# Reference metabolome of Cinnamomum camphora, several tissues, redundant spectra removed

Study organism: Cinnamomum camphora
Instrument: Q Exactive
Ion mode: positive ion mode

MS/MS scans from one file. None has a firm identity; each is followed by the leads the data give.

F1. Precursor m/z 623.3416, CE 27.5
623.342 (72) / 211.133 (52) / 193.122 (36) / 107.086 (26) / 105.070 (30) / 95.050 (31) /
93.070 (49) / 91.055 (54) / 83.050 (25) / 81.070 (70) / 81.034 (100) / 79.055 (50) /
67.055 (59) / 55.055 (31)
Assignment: Peaks explained: 81.070 C6H9+, 81.034 C5H5O+, 67.055 C5H7+. Ion formula probably C33H51O11+.

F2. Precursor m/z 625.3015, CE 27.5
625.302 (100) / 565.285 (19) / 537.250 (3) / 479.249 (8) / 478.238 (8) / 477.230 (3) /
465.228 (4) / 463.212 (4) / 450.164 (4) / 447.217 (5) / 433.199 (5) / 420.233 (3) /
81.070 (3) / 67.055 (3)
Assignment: Fragments with one fitting formula: 81.070 C6H9+.

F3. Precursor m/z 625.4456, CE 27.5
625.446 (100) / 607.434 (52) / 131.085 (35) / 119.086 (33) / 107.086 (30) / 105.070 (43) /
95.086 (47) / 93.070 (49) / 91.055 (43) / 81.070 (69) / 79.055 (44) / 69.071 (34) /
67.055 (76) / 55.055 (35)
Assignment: Ion formula probably C39H61O6+.

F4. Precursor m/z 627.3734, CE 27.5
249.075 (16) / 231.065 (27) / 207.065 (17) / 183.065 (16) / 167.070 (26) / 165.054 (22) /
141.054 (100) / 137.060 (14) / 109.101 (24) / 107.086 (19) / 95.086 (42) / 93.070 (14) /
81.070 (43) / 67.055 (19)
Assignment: Ion formula probably C33H55O11+.

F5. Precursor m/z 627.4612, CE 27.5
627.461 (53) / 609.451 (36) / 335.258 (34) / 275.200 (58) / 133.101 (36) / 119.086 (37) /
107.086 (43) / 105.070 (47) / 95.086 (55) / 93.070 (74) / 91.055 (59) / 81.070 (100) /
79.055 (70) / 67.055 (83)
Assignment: Precursor loses H2O to 609.451. Ion formula probably C39H63O6+.

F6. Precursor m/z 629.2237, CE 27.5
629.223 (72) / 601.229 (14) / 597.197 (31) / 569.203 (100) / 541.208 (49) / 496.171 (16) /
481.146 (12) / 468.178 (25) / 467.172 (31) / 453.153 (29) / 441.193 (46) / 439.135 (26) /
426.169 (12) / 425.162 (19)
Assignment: Precursor loses CO to 601.229, CH4O to 597.197, C2H4O2 to 569.203, C6H10O5 to 467.172. Ion formula probably C33H33N4O9+.

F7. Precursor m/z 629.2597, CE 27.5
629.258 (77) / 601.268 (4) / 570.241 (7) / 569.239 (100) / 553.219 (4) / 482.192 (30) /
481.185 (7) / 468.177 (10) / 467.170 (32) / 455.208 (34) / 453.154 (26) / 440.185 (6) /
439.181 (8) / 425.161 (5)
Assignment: Precursor loses C2H4O2 to 569.239. Fragment formulas: 569.239 C32H33N4O6+, 467.170 C26H27O8+. Ion formula probably C34H37N4O8+.

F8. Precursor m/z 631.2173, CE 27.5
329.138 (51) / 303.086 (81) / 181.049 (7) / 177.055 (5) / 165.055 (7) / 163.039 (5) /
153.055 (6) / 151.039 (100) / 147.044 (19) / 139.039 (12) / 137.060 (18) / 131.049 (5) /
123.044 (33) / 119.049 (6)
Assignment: Ion formula probably C35H35O11+.
